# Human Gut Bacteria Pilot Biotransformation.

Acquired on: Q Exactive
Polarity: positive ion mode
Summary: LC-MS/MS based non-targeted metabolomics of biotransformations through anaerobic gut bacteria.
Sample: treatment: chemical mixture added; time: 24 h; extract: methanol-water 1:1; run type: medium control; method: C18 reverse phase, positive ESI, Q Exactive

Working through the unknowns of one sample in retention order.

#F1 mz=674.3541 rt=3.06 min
70.0660	599 C4H8N+
84.0815	84 C5H10N+
130.0502	64 C5H8NO3+
136.0761	46 C8H10NO+
143.1182	50 C7H15N2O+
147.0767	302 C5H11N2O3+
227.1029	71 C10H15N2O4+
233.1289	237 C13H17N2O2+
244.1297	999 C10H18N3O4+
261.1238	104 C14H17N2O3+
-> [M+H]+ of C32H47N7O9; a weak lead is CC(N)C(=O)NC(C(=O)N1CCCC1C(=O)NC(Cc1ccc(O)cc1)C(=O)N1CCCC1C(=O)NC(CCC(N)=O)C(=O)O)C(C)C or something close to it.
Possible structures for C32H47N7O9 [M+H]+ (probability): CC(N)C(=O)NC(C(=O)N1CCCC1C(=O)NC(Cc1ccc(O)cc1)C(=O)N1CCCC1C(=O)NC(CCC(N)=O)C(=O)O)C(C)C (0.56); other (0.44)

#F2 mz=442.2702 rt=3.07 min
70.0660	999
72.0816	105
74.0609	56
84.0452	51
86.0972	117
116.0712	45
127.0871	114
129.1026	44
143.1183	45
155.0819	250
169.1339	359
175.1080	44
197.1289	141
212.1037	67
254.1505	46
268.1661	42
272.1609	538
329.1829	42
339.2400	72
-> By mass alone: 169.1339 C9H17N2O+, 155.0819 C7H11N2O2+, 127.0871 C6H11N2O+, 86.0972 C5H12N+, 84.0452 C4H6NO+, 74.0609 C3H8NO+, 72.0816 C4H10N+.

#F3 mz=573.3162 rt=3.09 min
60.0565	48
70.0659	999 C4H8N+
86.0607	48 C4H8NO+
98.0605	43 C5H8NO+
112.0874	442 C5H10N3+
115.0870	56 C5H11N2O+
116.0712	126 C5H10NO2+
120.0813	120 C8H10N+
127.0870	228 C6H11N2O+
140.0821	104 C6H10N3O+
154.0979	101 C7H12N3O+
155.0818	331 C7H11N2O2+
157.1087	243 C6H13N4O+
169.1087	733 C7H13N4O+
197.1037	318 C8H13N4O2+
214.1308	47 C8H16N5O2+
217.1339	195 C13H17N2O+
245.1288	60 C14H17N2O2+
263.1391	49 C14H19N2O3+
413.2301	53 C21H29N6O3+
476.2632	51 C22H34N7O5+ loss of C5H7NO
573.3156	267 C27H41N8O6+ precursor
-> [M+H]+ of C27H40N8O6; a weak lead is NC(N)=NCCCC(N)C(=O)NCC(=O)N1CCCC1C(=O)NC(Cc1ccccc1)C(=O)N1CCCC1C(=O)O or something close to it.
Possible structures for C27H40N8O6 [M+H]+ (probability): NC(N)=NCCCC(N)C(=O)NCC(=O)N1CCCC1C(=O)NC(Cc1ccccc1)C(=O)N1CCCC1C(=O)O (0.14); other (0.86)

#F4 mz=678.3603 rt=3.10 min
60.0565	63
70.0660	999 C4H8N+
86.0608	426 C4H8NO+
86.0974	171 C5H12N+
91.8904	78
110.0718	78 C5H8N3+
112.0875	239 C5H10N3+
115.0872	68 C5H11N2O+
120.0817	75 C8H10N+
127.0874	175 C6H11N2O+
129.1028	62 C6H13N2O+
136.0761	349 C8H10NO+
143.0826	174 C6H11N2O2+
154.0982	113 C7H12N3O+
155.0815	178 C7H11N2O2+
157.1090	135 C6H13N4O+
169.1089	563 C7H13N4O+
171.0768	227 C7H11N2O3+
189.0880	84
197.1034	339
214.1310	67 C8H16N5O2+
302.1727	171
-> Best ion formula, uncertain: C30H48N9O9+.
Possible structures for C30H47N9O9 [M+H]+ (probability): CC(C)CC(NC(=O)CNC(=O)C1CC(O)CN1C(=O)C(Cc1ccc(O)cc1)NC(=O)CNC(=O)C(N)CCCNC(=N)N)C(=O)O (in silico) (0.11); other (0.89)

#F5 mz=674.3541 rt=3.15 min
70.0660	606 C4H8N+
130.0503	59 C5H8NO3+
143.1183	50 C7H15N2O+
147.0768	300 C5H11N2O3+
227.1031	71 C10H15N2O4+
233.1290	168 C13H17N2O2+
244.1297	999 C10H18N3O4+
261.1239	64 C14H17N2O3+
-> [M+H]+ of C32H47N7O9; a weak lead is CC(N)C(=O)NC(C(=O)N1CCCC1C(=O)NC(Cc1ccc(O)cc1)C(=O)N1CCCC1C(=O)NC(CCC(N)=O)C(=O)O)C(C)C or something close to it.
Possible structures for C32H47N7O9 [M+H]+ (probability): CC(N)C(=O)NC(C(=O)N1CCCC1C(=O)NC(Cc1ccc(O)cc1)C(=O)N1CCCC1C(=O)NC(CCC(N)=O)C(=O)O)C(C)C (0.56); other (0.44)

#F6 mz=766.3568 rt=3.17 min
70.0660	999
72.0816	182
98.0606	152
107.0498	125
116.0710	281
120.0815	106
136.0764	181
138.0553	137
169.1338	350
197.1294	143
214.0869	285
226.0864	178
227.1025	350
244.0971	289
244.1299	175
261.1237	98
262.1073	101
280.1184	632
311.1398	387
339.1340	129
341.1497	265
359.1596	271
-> By mass alone: 169.1338 C9H17N2O+, 138.0553 C7H8NO2+, 136.0764 C8H10NO+, 120.0815 C8H10N+, 116.0710 C5H10NO2+, 107.0498 C7H7O+, 98.0606 C5H8NO+, 72.0816 C4H10N+. Often a marker: 136.0764 (tyrosine immonium); isomers are possible.

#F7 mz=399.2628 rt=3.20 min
70.0660	893 C4H8N+
72.0816	133 C4H10N+
86.0972	77 C5H12N+
141.1025	48 C7H13N2O+
143.1183	122 C7H15N2O+
169.0975	47 C8H13N2O2+
183.1497	97 C10H19N2O+
229.1552	999 C11H21N2O3+
-> [M+H]+ of C19H34N4O5; a weak lead is CCC(C)C(NC(=O)C1CCCN1C(=O)C(NC(=O)C(C)N)C(C)C)C(=O)O or something close to it.
Possible structures for C19H34N4O5 [M+H]+ (probability): CCC(C)C(NC(=O)C1CCCN1C(=O)C(NC(=O)C(C)N)C(C)C)C(=O)O (0.36); CC(C)CC(NC(=O)C1CCCN1C(=O)C(NC(=O)C(C)N)C(C)C)C(=O)O (in silico) (0.03); other (0.61)

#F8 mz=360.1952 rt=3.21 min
56.0504	128 C3H6N+
70.0660	966 C4H8N+
72.0817	44 C4H10N+
86.0972	168 C5H12N+
104.0535	382 C4H10NS+
116.0712	49 C5H10NO2+
132.1024	46 C6H14NO2+
181.0975	68 C9H13N2O2+
183.1496	56 C10H19N2O+
201.1063	133 C9H17N2OS+
217.1341	58 C13H17N2O+
229.1011	78 C10H17N2O2S+
229.1552	999 C11H21N2O3+
360.1956	154 C16H30N3O4S+ precursor
-> Likely formula C16H29N3O4S ([M+H]+, ion C16H30N3O4S+).
Possible structures for C16H29N3O4S [M+H]+ (probability): Met-Pro-Leu, CSCCC(N)C(=O)N1CCCC1C(=O)NC(CC(C)C)C(=O)O (0.20); Met-Pro-Ile, CCC(C)C(NC(=O)C1CCCN1C(=O)C(N)CCSC)C(=O)O (0.17); other (0.63)

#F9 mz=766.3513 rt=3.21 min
70.0660	999 C4H8N+
72.0815	120 C4H10N+
98.0607	161 C5H8NO+
107.0497	109 C7H7O+
116.0713	263 C5H10NO2+
136.0756	211 C8H10NO+
138.0553	97 C7H8NO2+
148.0759	109 C9H10NO+
169.1340	345 C9H17N2O+
187.0761	90 C12H11O2+
197.1290	165 C10H17N2O2+
214.0864	261 C13H12NO2+
226.0872	228 C14H12NO2+
227.1030	394 C10H15N2O4+
244.0981	255 C14H14NO3+
244.1302	155 C10H18N3O4+
262.1072	94
280.1185	545 C14H18NO5+
311.1400	476 C18H19N2O3+
339.1347	136 C19H19N2O4+
341.1506	302 C19H21N2O4+
359.1620	276 C19H23N2O5+
-> Likely formula C35H51N5O14 ([M+H]+, ion C35H52N5O14+).
Possible structures for C35H51N5O14 [M+H]+ (probability): CC(C)C(NC(=O)C1CCCN1C(=O)C(Cc1ccc(O)cc1)NCC(=O)C(O)C(O)C(O)CO)C(=O)NC(CCC(=O)O)C(=O)N1CCCC1C(=O)O (in silico) (0.19); other (0.81)

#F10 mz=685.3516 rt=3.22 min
70.0659	388 C4H8N+
72.0816	116 C4H10N+
84.0454	65 C4H6NO+
86.0608	999 C4H8NO+
86.0973	129 C5H12N+
127.0871	75 C6H11N2O+
129.1028	113 C6H13N2O+
143.0820	509 C6H11N2O2+
155.0820	90 C7H11N2O2+
169.1340	88 C9H17N2O+
171.0767	761 C7H11N2O3+
189.0872	93 C7H13N2O4+
189.1238	110 C8H17N2O3+
197.1285	295 C10H17N2O2+
215.1395	264 C10H19N2O3+
216.1432	67
228.0980	326 C9H14N3O4+
285.1199	73
302.1718	564 C13H24N3O5+
313.1877	68
359.1923	125
529.2624	197 C22H37N6O9+
-> Best ion formula, uncertain: C29H49N8O11+. The call may need more than this one scan.

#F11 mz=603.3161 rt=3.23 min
70.0660	999 C4H8N+
72.0816	99 C4H10N+
84.0815	54 C5H10N+
86.0608	57 C4H8NO+
86.0972	129 C5H12N+
98.0606	41 C5H8NO+
129.1029	69 C6H13N2O+
130.0504	112 C5H8NO3+
136.0760	213 C8H10NO+
147.0768	346 C5H11N2O3+
169.1340	213 C9H17N2O+
197.1289	170 C10H17N2O2+
227.1034	79 C10H15N2O4+
233.1292	67 C13H17N2O2+
244.1297	886 C10H18N3O4+
261.1230	51
-> [M+H]+ of C29H42N6O8; probably CC(C)C(N)C(=O)N1CCCC1C(=O)NC(Cc1ccc(O)cc1)C(=O)N1CCCC1C(=O)NC(CCC(N)=O)C(=O)O or a near isomer. Class: Polypeptides.
Possible structures for C29H42N6O8 [M+H]+ (probability): CC(C)C(N)C(=O)N1CCCC1C(=O)NC(Cc1ccc(O)cc1)C(=O)N1CCCC1C(=O)NC(CCC(N)=O)C(=O)O (0.76); other (0.24)

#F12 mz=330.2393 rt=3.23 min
70.0660	61 C4H8N+
72.0816	999 C4H10N+
86.0972	220 C5H12N+
132.1023	52 C6H14NO2+
171.1496	704 C9H19N2O+
185.1653	150 C10H21N2O+
199.1446	276 C10H19N2O2+
213.1602	52 C11H21N2O2+
231.1709	61 C11H23N2O3+ loss of C5H9NO
-> Likely formula C16H31N3O4 ([M+H]+, ion C16H32N3O4+).
Possible structures for C16H31N3O4 [M+H]+ (probability): Val-Val-Leu, CC(C)CC(NC(=O)C(NC(=O)C(N)C(C)C)C(C)C)C(=O)O (0.29); Val-Val-Ile, CCC(C)C(NC(=O)C(NC(=O)C(N)C(C)C)C(C)C)C(=O)O (0.18); other (0.53)

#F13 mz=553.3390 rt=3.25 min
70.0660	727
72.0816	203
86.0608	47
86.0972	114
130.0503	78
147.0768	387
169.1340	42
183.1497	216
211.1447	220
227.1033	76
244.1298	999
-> By mass alone: 147.0768 C5H11N2O3+, 130.0503 C5H8NO3+, 86.0972 C5H12N+.

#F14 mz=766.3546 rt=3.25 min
70.0660	999 C4H8N+
72.0817	193 C4H10N+
98.0607	188 C5H8NO+
107.0498	201 C7H7O+
116.0709	229 C5H10NO2+
136.0763	208 C8H10NO+
138.0556	146 C7H8NO2+
148.0762	105 C9H10NO+
169.1340	310 C9H17N2O+
197.1289	227 C10H17N2O2+
214.0866	292 C13H12NO2+
226.0863	157 C14H12NO2+
227.1031	313 C10H15N2O4+
244.0974	291 C14H14NO3+
244.1293	123 C10H18N3O4+
262.1082	134 C14H16NO4+
280.1184	619 C14H18NO5+
311.1393	456 C18H19N2O3+
326.1711	112 C15H24N3O5+
339.1338	127
341.1505	337 C19H21N2O4+
359.1613	283 C19H23N2O5+
-> Best ion formula, uncertain: C35H52N5O14+.

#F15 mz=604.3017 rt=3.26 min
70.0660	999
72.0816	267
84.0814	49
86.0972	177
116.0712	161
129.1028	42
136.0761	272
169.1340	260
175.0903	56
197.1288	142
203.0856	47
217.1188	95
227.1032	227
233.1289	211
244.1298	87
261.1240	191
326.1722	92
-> By mass alone: 169.1340 C9H17N2O+, 136.0761 C8H10NO+, 116.0712 C5H10NO2+, 86.0972 C5H12N+, 72.0816 C4H10N+. Often a marker: 136.0761 (tyrosine immonium), 86.0972 (leucine or isoleucine immonium); isomers are possible.

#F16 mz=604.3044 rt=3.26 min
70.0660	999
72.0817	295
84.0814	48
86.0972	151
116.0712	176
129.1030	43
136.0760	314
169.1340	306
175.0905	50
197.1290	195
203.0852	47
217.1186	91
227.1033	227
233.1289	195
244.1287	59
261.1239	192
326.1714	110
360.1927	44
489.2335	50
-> By mass alone: 169.1340 C9H17N2O+, 136.0760 C8H10NO+, 116.0712 C5H10NO2+, 86.0972 C5H12N+. Often a marker: 136.0760 (tyrosine immonium), 86.0972 (leucine or isoleucine immonium); isomers are possible.

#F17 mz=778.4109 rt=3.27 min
70.0660	999 C4H8N+
86.0608	93 C4H8NO+
86.0972	93 C5H12N+
114.0555	54 C5H8NO2+
127.0871	891 C6H11N2O+
142.0503	51 C6H8NO3+
155.0818	559 C7H11N2O2+
171.0765	90 C7H11N2O3+
183.1498	139 C10H19N2O+
187.1081	464 C8H15N2O3+
195.1497	86 C11H19N2O+
212.1031	76 C9H14N3O3+
244.1289	72
250.1553	93 C13H20N3O2+
268.1299	78 C12H18N3O4+
357.1769	122
454.2298	121
-> Likely formula C35H55N9O11 ([M+H]+, ion C35H56N9O11+).
Possible structures for C35H55N9O11 [M+H]+ (probability): CC(C)CC(NC(=O)C1CCCN1C(=O)CN)C(=O)NCC(=O)N1CCCC1C(=O)N1CC(O)CC1C(=O)NCC(=O)N1CCCC1C(=O)NC(C)C(=O)O (in silico) (0.11); other (0.89)

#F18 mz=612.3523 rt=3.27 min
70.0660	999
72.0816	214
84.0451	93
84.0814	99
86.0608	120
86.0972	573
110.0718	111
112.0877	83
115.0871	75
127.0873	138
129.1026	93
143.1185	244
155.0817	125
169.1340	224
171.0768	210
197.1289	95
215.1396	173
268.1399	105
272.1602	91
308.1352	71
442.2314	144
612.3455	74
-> By mass alone: 171.0768 C7H11N2O3+, 169.1340 C9H17N2O+, 155.0817 C7H11N2O2+, 143.1185 C7H15N2O+, 129.1026 C6H13N2O+, 127.0873 C6H11N2O+, 115.0871 C5H11N2O+, 110.0718 C5H8N3+, 86.0972 C5H12N+, 86.0608 C4H8NO+, 84.0814 C5H10N+, 84.0451 C4H6NO+, 72.0816 C4H10N+. Often a marker: 86.0972 (leucine or isoleucine immonium); isomers are possible.

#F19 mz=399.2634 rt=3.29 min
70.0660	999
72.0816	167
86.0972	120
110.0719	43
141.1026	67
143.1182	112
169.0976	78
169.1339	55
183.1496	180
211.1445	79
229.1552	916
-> By mass alone: 169.1339 C9H17N2O+, 169.0976 C8H13N2O2+, 143.1182 C7H15N2O+, 141.1026 C7H13N2O+, 86.0972 C5H12N+, 72.0816 C4H10N+.

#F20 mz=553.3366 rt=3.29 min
70.0660	665 C4H8N+
72.0816	196 C4H10N+
86.0972	97 C5H12N+
130.0503	84 C5H8NO3+
147.0768	377 C5H11N2O3+
183.1497	200 C10H19N2O+
211.1446	223 C11H19N2O2+
227.1031	84 C10H15N2O4+
244.1298	999 C10H18N3O4+
-> [M+H]+ of C26H44N6O7; a weak lead is CC(C)CC(N)C(=O)N1CCCC1C(=O)NC(C(=O)N1CCCC1C(=O)NC(CCC(N)=O)C(=O)O)C(C)C or something close to it.
Possible structures for C26H44N6O7 [M+H]+ (probability): CC(C)CC(N)C(=O)N1CCCC1C(=O)NC(C(=O)N1CCCC1C(=O)NC(CCC(N)=O)C(=O)O)C(C)C (0.55); other (0.45)

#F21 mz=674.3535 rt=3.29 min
70.0660	578 C4H8N+
130.0502	66 C5H8NO3+
143.1183	47 C7H15N2O+
147.0768	309 C5H11N2O3+
227.1032	79 C10H15N2O4+
233.1289	164 C13H17N2O2+
244.1298	999 C10H18N3O4+
261.1239	59 C14H17N2O3+
-> [M+H]+ of C32H47N7O9; a weak lead is CC(N)C(=O)NC(C(=O)N1CCCC1C(=O)NC(Cc1ccc(O)cc1)C(=O)N1CCCC1C(=O)NC(CCC(N)=O)C(=O)O)C(C)C or something close to it.
Possible structures for C32H47N7O9 [M+H]+ (probability): CC(N)C(=O)NC(C(=O)N1CCCC1C(=O)NC(Cc1ccc(O)cc1)C(=O)N1CCCC1C(=O)NC(CCC(N)=O)C(=O)O)C(C)C (0.56); other (0.44)

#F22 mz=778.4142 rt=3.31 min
70.0660	999 C4H8N+
86.0609	95 C4H8NO+
86.0972	96 C5H12N+
127.0870	794 C6H11N2O+
155.0818	493 C7H11N2O2+
171.0765	105 C7H11N2O3+
183.1495	160 C10H19N2O+
187.1081	459 C8H15N2O3+
195.1499	93 C11H19N2O+
212.1038	62 C9H14N3O3+
244.1297	75 C10H18N3O4+
250.1557	91 C13H20N3O2+
268.1305	100
325.1511	42
357.1772	122
454.2297	108
-> Likely formula C35H55N9O11 ([M+H]+, ion C35H56N9O11+).
Possible structures for C35H55N9O11 [M+H]+ (probability): CC(C)CC(NC(=O)C1CCCN1C(=O)CN)C(=O)NCC(=O)N1CCCC1C(=O)N1CC(O)CC1C(=O)NCC(=O)N1CCCC1C(=O)NC(C)C(=O)O (in silico) (0.11); other (0.89)
